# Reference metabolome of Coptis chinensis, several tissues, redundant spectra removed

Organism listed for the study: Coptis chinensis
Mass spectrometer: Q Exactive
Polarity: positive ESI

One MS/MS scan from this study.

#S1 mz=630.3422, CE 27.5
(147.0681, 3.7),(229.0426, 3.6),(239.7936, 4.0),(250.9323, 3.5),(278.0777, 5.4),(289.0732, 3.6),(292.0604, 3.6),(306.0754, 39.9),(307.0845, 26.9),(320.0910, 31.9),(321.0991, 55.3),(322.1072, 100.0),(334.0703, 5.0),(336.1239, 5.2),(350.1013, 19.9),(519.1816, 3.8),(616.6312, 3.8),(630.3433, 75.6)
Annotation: Ranked ion formulas (unconfirmed): C38H48NO7+ (score 0.45, explains 77%).
